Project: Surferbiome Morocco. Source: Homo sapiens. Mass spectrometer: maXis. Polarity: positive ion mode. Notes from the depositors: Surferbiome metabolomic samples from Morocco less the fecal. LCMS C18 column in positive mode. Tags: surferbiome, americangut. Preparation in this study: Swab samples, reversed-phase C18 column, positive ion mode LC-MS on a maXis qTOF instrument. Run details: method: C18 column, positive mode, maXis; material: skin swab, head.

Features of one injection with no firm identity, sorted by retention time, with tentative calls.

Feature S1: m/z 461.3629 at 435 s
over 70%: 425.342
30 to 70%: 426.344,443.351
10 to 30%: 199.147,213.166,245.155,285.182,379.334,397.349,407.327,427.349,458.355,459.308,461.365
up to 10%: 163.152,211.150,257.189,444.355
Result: Tentative composition C29H49O4+. This scan alone may not settle the call.

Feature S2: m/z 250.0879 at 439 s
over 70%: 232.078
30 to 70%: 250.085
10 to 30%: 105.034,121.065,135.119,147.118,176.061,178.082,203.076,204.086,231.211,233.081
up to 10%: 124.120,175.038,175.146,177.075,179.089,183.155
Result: Likely formula C16H11NO2 ([M+H]+, ion C16H12NO2+). (p = 0.82).
Peaks: m/z 105.034 C7H5O+ | m/z 232.078 C16H10NO+ | m/z 250.085 precursor
Structure candidates for C16H11NO2 [M+H]+, most likely first: 2-Cyano-3,3-diphenylacrylic acid, N#CC(C(=O)O)=C(c1ccccc1)c1ccccc1 0.43 | something else 0.57

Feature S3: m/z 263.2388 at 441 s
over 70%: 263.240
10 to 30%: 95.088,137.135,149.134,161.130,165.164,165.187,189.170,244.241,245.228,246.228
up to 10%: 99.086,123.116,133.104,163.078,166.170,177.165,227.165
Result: Ion formula C18H31O+; adduct and structure open.

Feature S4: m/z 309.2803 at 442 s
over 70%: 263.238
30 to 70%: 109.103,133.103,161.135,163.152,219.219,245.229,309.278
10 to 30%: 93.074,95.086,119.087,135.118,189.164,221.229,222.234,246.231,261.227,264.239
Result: Likely formula C20H36O2 ([M+H]+, ion C20H37O2+). (p = 0.74).
Peaks: m/z 95.086 C7H11+ | m/z 109.103 C8H13+ | m/z 119.087 C9H11+ | m/z 133.103 C10H13+ | m/z 135.118 C10H15+ | m/z 161.135 C12H17+ | m/z 221.229 C16H29+ | m/z 245.229 C18H29+ | m/z 263.238 C18H31O+ | m/z 309.278 precursor

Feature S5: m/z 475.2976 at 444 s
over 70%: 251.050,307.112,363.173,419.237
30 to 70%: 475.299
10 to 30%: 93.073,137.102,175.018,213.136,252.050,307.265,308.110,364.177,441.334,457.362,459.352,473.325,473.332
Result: [M+H]+ of C28H43O4P; best candidate, uncertain: bis(2,4-ditert-butylphenyl) hydrogen phosphate, CC(C)(C)c1ccc(OP(=O)(O)Oc2ccc(C(C)(C)C)cc2C(C)(C)C)c(C(C)(C)C)c1. This scan alone may not settle the call. (p = 0.53).
Peaks: m/z 307.112 C16H20O4P+ | m/z 363.173 C20H28O4P+ | m/z 419.237 C24H36O4P+ | m/z 475.299 precursor
Structure candidates for C28H43O4P [M+H]+, most likely first: bis(2,4-ditert-butylphenyl) hydrogen phosphate, CC(C)(C)c1ccc(OP(=O)(O)Oc2ccc(C(C)(C)C)cc2C(C)(C)C)c(C(C)(C)C)c1 0.53 | bis(3,5-ditert-butylphenyl) hydrogen phosphate, CC(C)(C)c1cc(OP(=O)(O)Oc2cc(C(C)(C)C)cc(C(C)(C)C)c2)cc(C(C)(C)C)c1 0.03 | something else 0.44

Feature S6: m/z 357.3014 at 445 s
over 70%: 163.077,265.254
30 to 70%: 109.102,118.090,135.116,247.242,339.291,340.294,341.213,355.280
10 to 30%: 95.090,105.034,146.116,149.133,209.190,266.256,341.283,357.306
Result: Ion formula C21H41O4+; adduct and structure open.

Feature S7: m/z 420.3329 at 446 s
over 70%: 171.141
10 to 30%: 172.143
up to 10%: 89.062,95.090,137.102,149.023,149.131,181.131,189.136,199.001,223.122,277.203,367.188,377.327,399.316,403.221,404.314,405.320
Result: Tentative composition C22H46NO6+. This ion alone may not settle the call. (p = 0.65).
Peaks: m/z 171.141 C10H19O2+ | m/z 277.203 C14H29O5+ | m/z 377.327 C21H45O5+

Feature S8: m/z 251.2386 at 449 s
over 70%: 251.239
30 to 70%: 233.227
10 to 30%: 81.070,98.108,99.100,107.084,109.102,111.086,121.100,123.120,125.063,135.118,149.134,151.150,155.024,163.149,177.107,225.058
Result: Ion formula C17H31O+; adduct and structure open.

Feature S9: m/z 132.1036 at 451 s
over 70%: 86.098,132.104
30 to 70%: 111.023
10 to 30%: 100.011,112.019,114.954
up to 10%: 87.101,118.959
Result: Ion formula C6H14NO2+; adduct and structure open. This scan alone may not settle the call.

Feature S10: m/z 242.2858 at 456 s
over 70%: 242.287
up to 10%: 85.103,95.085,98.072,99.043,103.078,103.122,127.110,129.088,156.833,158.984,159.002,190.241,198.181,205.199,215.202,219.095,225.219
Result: Tentative composition C16H36N+.

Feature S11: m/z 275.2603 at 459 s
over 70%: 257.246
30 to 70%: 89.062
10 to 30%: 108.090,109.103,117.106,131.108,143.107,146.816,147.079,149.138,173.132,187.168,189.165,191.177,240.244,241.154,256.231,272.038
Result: Tentative composition C16H35O3+. This ion alone may not settle the call.

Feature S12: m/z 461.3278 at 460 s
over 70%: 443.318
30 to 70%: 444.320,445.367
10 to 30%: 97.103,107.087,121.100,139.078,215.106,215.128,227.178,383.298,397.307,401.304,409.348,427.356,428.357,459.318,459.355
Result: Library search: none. No confident formula. Losses from the precursor: H2O to 443.318, C2H4O2 to 401.304. Small ions: 107.087 C8H11+, 97.103 C7H13+.

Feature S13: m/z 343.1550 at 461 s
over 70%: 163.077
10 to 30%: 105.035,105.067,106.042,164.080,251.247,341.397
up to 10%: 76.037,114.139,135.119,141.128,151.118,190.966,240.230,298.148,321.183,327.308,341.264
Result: [M+H]+ of C20H22O5; a weak lead is Di(propylene glycol) dibenzoate, CC(COCC(C)OC(=O)c1ccccc1)OC(=O)c1ccccc1 or something close to it. (p = 0.57).
Peaks: m/z 105.035 C7H5O+ | m/z 135.119 C10H15+ | m/z 141.128 C9H17O+ | m/z 163.077 C10H11O2+
Structure candidates for C20H22O5 [M+H]+, most likely first: Di(propylene glycol) dibenzoate, CC(COCC(C)OC(=O)c1ccccc1)OC(=O)c1ccccc1 0.43 | 3-(3-benzoyloxypropoxy)propyl benzoate, O=C(OCCCOCCCOC(=O)c1ccccc1)c1ccccc1 0.07 | 2-(2-benzoyloxypropoxy)propyl benzoate, CC(COC(=O)c1ccccc1)OCC(C)OC(=O)c1ccccc1 0.06 | something else 0.44

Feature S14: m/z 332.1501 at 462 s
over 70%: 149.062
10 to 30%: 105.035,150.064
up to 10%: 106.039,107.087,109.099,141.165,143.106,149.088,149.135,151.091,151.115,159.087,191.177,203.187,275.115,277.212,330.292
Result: Tentative composition C18H22NO5+. (p = 0.54).
Peaks: m/z 105.035 C7H5O+ | m/z 107.087 C8H11+ | m/z 143.106 C8H15O2+ | m/z 149.062 C9H9O2+ | m/z 149.135 C11H17+

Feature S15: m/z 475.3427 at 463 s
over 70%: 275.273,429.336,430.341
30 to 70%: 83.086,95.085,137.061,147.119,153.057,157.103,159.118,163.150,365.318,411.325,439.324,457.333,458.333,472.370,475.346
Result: Tentative composition C29H47O5+. (p = 0.54).
Peaks: m/z 83.086 C6H11+ | m/z 95.085 C7H11+ | m/z 137.061 C8H9O2+ | m/z 147.119 C11H15+ | m/z 153.057 C8H9O3+ | m/z 157.103 C12H13+ | m/z 159.118 C12H15+ | m/z 163.150 C12H19+ | m/z 275.273 C20H35+ | m/z 429.336 C28H45O3+ | m/z 439.324 C29H43O3+ | m/z 457.333 C29H45O4+ | m/z 475.346 precursor

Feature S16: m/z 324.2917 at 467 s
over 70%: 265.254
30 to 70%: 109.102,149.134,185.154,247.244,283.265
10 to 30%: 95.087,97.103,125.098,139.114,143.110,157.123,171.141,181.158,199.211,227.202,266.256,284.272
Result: Tentative composition C20H38NO2+. (p = 0.64).
Peaks: m/z 95.087 C7H11+ | m/z 97.103 C7H13+ | m/z 109.102 C8H13+ | m/z 125.098 C8H13O+ | m/z 139.114 C9H15O+ | m/z 149.134 C11H17+ | m/z 157.123 C9H17O2+ | m/z 185.154 C11H21O2+ | m/z 227.202 C14H27O2+ | m/z 247.244 C18H31+ | m/z 265.254 C18H33O+ | m/z 283.265 C18H35O2+

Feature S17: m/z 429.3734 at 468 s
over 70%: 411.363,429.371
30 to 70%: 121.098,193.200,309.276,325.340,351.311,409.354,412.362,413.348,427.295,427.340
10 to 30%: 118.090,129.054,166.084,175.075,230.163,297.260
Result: Tentative composition C29H49O2+. This scan alone may not settle the call. Much of the strong signal is not assigned to this ion.

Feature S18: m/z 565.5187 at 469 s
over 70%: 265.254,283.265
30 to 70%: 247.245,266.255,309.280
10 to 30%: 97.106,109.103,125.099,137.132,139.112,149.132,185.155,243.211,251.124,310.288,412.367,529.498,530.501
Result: Tentative composition C36H69O4+. (p = 0.57).
Peaks: m/z 109.103 C8H13+ | m/z 125.099 C8H13O+ | m/z 137.132 C10H17+ | m/z 139.112 C9H15O+ | m/z 149.132 C11H17+ | m/z 185.155 C11H21O2+ | m/z 243.211 C18H27+ | m/z 247.245 C18H31+ | m/z 265.254 C18H33O+ | m/z 283.265 C18H35O2+ | m/z 309.280 C20H37O2+ | m/z 529.498 C36H65O2+

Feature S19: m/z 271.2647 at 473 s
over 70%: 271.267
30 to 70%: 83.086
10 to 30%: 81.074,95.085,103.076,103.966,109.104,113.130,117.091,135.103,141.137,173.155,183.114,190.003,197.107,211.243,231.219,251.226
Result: Tentative composition C17H35O2+.

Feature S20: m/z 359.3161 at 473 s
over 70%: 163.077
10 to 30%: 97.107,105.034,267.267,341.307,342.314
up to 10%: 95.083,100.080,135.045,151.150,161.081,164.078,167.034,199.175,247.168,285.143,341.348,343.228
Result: Ion formula C21H43O4+; adduct and structure open. This scan alone may not settle the call. Much of the strong signal is not assigned to this ion.

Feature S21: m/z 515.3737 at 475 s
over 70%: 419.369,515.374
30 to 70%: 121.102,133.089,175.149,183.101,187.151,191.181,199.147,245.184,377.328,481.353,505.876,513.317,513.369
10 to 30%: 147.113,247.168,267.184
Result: Tentative composition C32H51O5+. This scan alone may not settle the call.

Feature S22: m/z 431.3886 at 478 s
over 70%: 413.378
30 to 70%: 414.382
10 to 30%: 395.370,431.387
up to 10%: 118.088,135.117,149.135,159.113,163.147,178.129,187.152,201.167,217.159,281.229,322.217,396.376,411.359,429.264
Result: Likely formula C29H50O2 ([M+H]+, ion C29H51O2+). This scan alone may not settle the call. (p = 0.84).
Peaks: m/z 135.117 C10H15+ | m/z 149.135 C11H17+ | m/z 201.167 C15H21+ | m/z 217.159 C15H21O+ | m/z 395.370 C29H47+ | m/z 413.378 C29H49O+ | m/z 431.387 precursor
Structure candidates for C29H50O2 [M+H]+, most likely first: Ikshusterol, CCC(CCC(C)C1CCC2C3C(O)C=C4CC(O)CCC4(C)C3CCC12C)C(C)C 0.15 | Stigmast-4-ene-3,6-diol, CCC(CCC(C)C1CCC2C3CC(O)C4=CC(O)CCC4(C)C3CCC12C)C(C)C 0.10 | CCC(CCC(C)C1CCC2C3CCC4CC(O)CCC4(C)C34OC4CC12C)C(C)C 0.05 | something else 0.70

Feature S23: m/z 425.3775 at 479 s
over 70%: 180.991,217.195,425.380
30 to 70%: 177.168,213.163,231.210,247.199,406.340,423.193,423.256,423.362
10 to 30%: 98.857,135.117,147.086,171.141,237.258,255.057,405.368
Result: Ion formula C30H49O+; adduct and structure open. This scan alone may not settle the call. Much of the strong signal is not assigned to this ion.

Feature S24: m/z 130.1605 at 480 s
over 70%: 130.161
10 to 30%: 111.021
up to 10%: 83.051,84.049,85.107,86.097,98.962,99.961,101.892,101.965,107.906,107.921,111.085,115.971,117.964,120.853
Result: Tentative composition C8H20N+. This scan alone may not settle the call.

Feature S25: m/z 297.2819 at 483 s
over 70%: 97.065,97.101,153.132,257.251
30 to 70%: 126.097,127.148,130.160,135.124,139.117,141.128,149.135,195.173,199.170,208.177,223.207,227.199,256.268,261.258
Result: Tentative composition C19H37O2+.
